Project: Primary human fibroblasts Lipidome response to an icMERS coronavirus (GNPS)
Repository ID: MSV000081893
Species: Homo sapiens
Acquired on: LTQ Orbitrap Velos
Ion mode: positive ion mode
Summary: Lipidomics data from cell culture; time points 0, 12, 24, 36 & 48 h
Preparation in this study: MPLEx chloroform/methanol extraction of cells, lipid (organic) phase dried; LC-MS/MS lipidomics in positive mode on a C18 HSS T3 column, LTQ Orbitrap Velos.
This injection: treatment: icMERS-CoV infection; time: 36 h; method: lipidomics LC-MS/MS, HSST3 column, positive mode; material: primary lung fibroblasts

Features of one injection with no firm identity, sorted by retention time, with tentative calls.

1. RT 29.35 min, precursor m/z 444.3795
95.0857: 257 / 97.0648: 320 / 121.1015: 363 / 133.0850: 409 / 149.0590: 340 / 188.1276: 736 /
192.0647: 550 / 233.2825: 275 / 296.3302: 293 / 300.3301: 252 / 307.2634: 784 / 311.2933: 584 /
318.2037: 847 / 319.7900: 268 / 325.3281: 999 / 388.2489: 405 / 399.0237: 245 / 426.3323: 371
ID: Fragments with one fitting formula: 121.1015 C9H13+, 95.0857 C7H11+.

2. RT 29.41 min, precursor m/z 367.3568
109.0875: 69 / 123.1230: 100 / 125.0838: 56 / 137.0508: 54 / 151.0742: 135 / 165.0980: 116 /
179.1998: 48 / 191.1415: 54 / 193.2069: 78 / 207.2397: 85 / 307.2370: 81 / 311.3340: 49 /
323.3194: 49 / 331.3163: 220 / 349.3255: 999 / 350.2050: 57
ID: Ion formula probably C24H47O2+. Much of the strong signal is not assigned to this ion.

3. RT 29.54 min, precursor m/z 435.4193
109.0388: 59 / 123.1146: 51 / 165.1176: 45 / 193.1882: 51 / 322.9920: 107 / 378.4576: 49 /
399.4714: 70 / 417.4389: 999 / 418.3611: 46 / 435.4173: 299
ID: Ion formula probably C29H55O2+. This scan alone may not settle the call. Much of the strong signal is not assigned to this ion.

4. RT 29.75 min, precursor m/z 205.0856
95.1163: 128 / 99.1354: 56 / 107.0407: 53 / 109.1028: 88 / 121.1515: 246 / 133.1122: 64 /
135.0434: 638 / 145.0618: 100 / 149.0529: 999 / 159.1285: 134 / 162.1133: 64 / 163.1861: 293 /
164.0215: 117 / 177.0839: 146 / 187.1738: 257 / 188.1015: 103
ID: The ion is C12H13O3+. This scan alone may not settle the call. Much of the strong signal is not assigned to this ion.

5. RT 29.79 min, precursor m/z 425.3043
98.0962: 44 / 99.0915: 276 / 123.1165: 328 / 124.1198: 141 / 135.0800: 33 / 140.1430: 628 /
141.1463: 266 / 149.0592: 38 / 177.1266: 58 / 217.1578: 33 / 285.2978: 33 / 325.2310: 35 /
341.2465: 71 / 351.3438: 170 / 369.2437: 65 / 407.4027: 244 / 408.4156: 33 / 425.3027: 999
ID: Precursor loses C4H8 to 369.2437. Fragments with one fitting formula: 140.1430 C9H18N+, 123.1165 C9H15+, 99.0915 C5H11N2+, 98.0962 C6H12N+.

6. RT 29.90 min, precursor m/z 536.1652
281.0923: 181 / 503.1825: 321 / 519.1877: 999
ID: Likely siloxane background ion. This scan alone may not settle the call. Estimated probability 0.93.

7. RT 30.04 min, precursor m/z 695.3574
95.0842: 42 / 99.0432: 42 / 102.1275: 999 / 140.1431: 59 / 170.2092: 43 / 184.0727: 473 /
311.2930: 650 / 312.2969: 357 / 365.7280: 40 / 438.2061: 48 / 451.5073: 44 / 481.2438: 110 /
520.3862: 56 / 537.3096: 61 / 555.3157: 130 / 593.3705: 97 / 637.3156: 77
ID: Fragments with one fitting formula: 140.1431 C9H18N+, 102.1275 C6H16N+.

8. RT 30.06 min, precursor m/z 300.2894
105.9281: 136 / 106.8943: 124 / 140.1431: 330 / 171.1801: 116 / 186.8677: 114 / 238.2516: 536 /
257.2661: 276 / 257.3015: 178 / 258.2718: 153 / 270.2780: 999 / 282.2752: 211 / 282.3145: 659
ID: Ion formula probably C18H38NO2+.

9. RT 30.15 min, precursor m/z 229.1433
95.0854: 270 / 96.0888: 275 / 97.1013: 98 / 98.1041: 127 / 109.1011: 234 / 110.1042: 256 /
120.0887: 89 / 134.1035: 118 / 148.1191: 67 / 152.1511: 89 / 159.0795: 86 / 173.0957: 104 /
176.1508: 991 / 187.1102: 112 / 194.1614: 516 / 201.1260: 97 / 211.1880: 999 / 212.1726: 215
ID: Ion formula probably C12H21O4+. The call may need more than this one scan.

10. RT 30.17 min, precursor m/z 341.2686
95.0854: 806 <C7H11+> / 97.1010: 442 <C7H13+> / 107.0851: 63 <C8H11+> / 109.1009: 434 <C8H13+> / 111.1166: 259 <C8H15+> / 123.1165: 203 <C9H15+> /
125.1318: 90 <C9H17+> / 137.1320: 129 <C10H17+> / 151.1476: 117 <C11H19+> / 155.1429: 91 <C10H19O+> / 169.1582: 283 <C11H21O+> / 282.3144: 168 /
295.2987: 117 / 298.3094: 68 / 300.2626: 65 / 312.3240: 64 / 324.3254: 999 / 324.3590: 483
ID: Ion formula probably C20H37O4+. Another ion of the same compound would help confirm this. Estimated probability 0.87.

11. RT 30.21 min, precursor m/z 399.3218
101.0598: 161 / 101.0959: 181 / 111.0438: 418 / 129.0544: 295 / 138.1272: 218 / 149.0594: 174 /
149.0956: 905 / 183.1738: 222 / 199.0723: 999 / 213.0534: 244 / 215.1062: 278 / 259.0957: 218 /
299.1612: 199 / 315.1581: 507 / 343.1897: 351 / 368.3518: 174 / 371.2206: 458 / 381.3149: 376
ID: Fragments with one fitting formula: 138.1272 C9H16N+.

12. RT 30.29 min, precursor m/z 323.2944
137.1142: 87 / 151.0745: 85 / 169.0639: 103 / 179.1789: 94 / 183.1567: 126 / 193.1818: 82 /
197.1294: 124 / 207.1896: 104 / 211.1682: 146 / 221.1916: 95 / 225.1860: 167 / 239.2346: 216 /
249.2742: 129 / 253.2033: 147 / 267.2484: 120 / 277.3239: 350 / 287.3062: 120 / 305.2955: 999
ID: The ion is C21H39O2+. This scan alone may not settle the call. Much of the strong signal is not assigned to this ion.

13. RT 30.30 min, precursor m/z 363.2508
138.9999: 228 <C4H4NaO4+> / 149.0230: 67 / 251.1248: 680 <C12H20NaO4+> / 251.1969: 151 <C14H28NaO2+> / 363.2499: 999 <C20H36NaO4+ (precursor)>
ID: [M+Na]+ of C20H36O4; probably Bis(2-ethylhexyl), CCCCC(CC)COC(=O)C=CC(=O)OCC(CC)CCCC or a near isomer. Likely class: Fatty Acyls. Estimated probability 0.76.
Ranked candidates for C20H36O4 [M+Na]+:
- Bis(2-ethylhexyl), CCCCC(CC)COC(=O)C=CC(=O)OCC(CC)CCCC: 38%
- 2-Butenedioic acid (2Z)-, dioctyl ester, CCCCCCCCOC(=O)C=CC(=O)OCCCCCCCC: 7%
- bis(6-methylheptyl) (Z)-but-2-enedioate, CC(C)CCCCCOC(=O)C=CC(=O)OCCCCCC(C)C: 3%
- other: 52%

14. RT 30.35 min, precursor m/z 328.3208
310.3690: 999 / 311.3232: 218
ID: The ion is C20H42NO2+. Much of the strong signal is not assigned to this ion.

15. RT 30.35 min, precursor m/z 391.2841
95.0852: 125 <C7H11+> / 97.1008: 146 <C7H13+> / 109.1009: 312 <C8H13+> / 111.1167: 145 <C8H15+> / 121.1009: 119 <C9H13+> / 123.0799: 78 <C8H11O+> /
123.1165: 235 <C9H15+> / 125.0956: 82 <C8H13O+> / 135.1165: 62 <C10H15+> / 137.0955: 151 <C9H13O+> / 137.1316: 111 <C10H17+> / 149.0228: 999 <C8H5O3+> /
149.0592: 147 <C9H9O2+> / 149.1319: 98 <C11H17+> / 151.1474: 127 <C11H19+> / 163.1478: 80 <C12H19+> / 167.0333: 85 <C8H7O4+> / 333.3139: 109
ID: Ion formula probably C24H39O4+. Estimated probability 0.68.

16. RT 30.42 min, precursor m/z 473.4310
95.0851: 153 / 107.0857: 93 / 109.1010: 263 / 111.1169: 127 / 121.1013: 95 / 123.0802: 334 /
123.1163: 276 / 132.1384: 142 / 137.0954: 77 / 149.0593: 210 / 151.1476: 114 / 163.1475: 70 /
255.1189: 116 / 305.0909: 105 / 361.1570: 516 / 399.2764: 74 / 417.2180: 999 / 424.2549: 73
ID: Fragments with one fitting formula: 163.1475 C12H19+, 151.1476 C11H19+, 132.1384 C7H18NO+, 123.1163 C9H15+, 121.1013 C9H13+, 111.1169 C8H15+, 109.1010 C8H13+, 107.0857 C8H11+, 95.0851 C7H11+.

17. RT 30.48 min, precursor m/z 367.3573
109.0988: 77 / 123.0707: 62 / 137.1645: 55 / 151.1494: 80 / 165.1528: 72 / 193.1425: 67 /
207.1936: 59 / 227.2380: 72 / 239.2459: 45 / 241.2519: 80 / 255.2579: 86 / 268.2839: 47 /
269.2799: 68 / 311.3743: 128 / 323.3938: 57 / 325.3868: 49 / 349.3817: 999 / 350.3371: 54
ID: The ion is C24H47O2+. This scan alone may not settle the call. Much of the strong signal is not assigned to this ion.

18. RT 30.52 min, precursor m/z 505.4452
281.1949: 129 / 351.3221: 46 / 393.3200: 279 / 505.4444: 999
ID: Tentative formulas, best first: C29H61O6+, score 0.20.

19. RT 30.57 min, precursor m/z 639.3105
450.1492: 9 / 451.1522: 10 <C30H19N4O+> / 582.2435: 66 <C40H30N4O+•> / 583.2469: 200 <C40H31N4O+ (C4H8 lost)> / 639.3093: 999 <C44H39N4O+ (precursor)>
ID: Ion formula probably C44H39N4O+. Estimated probability 0.75.

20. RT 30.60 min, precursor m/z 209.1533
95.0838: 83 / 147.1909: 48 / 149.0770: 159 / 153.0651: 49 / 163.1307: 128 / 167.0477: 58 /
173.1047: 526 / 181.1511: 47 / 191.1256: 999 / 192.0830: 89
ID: The ion is C13H21O2+. This scan alone may not settle the call. Much of the strong signal is not assigned to this ion.

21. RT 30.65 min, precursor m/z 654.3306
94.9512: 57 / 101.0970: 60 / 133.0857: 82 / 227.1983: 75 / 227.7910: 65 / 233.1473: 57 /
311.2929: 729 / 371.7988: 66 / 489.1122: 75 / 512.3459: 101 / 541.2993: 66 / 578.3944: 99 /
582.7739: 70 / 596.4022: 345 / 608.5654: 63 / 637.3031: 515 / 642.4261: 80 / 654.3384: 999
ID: Precursor loses NH3 to 637.3031. Fragments with one fitting formula: 101.0970 C6H13O+.

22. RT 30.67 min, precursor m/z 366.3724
97.1010: 26 <C7H13+> / 111.1165: 22 <C8H15+> / 142.1222: 23 <C8H16NO+> / 156.1378: 32 <C9H18NO+> / 170.1533: 46 <C10H20NO+> / 184.1689: 61 <C11H22NO+> /
198.1847: 86 <C12H24NO+> / 212.2000: 97 <C13H26NO+> / 226.2158: 108 <C14H28NO+> / 240.2314: 111 <C15H30NO+> / 254.2471: 121 <C16H32NO+> / 268.2626: 118 <C17H34NO+ (C7H14 lost)> /
282.2784: 122 <C18H36NO+ (C6H12 lost)> / 296.2938: 105 <C19H38NO+ (C5H10 lost)> / 310.3097: 85 <C20H40NO+ (C4H8 lost)> / 324.3254: 36 <C21H42NO+ (C3H6 lost)> / 348.3447: 395 / 366.3718: 999 <C24H48NO+ (precursor)>
ID: The ion is C24H48NO+. Estimated probability 1.00.

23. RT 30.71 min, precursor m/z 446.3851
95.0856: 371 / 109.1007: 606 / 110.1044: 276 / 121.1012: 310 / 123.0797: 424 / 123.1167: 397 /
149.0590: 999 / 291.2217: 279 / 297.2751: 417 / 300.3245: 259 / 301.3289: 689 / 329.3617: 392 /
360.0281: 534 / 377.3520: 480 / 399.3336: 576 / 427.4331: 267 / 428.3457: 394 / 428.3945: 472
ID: Fragments with one fitting formula: 123.1167 C9H15+, 121.1012 C9H13+, 109.1007 C8H13+, 95.0856 C7H11+.

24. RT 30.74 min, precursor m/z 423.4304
140.1430: 773 <C9H18N+> / 367.2254: 40 / 405.3710: 50 / 423.4293: 999 <C27H55N2O+ (precursor)>
ID: [M+H]+ of C27H54N2O; a weak lead is N-(2,2,6,6-tetramethylpiperidin-4-yl)octadecanamide, CCCCCCCCCCCCCCCCCC(=O)NC1CC(C)(C)NC(C)(C)C1 or something close to it. Likely class: Fatty Acyls. Estimated probability 0.51.
Ranked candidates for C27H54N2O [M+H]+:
- N-(2,2,6,6-tetramethylpiperidin-4-yl)octadecanamide, CCCCCCCCCCCCCCCCCC(=O)NC1CC(C)(C)NC(C)(C)C1: 36%
- other: 64%

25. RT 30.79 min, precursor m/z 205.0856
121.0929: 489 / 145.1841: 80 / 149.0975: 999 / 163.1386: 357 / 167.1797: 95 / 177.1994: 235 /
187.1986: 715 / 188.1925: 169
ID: Ion formula probably C12H13O3+. Much of the strong signal is not assigned to this ion.
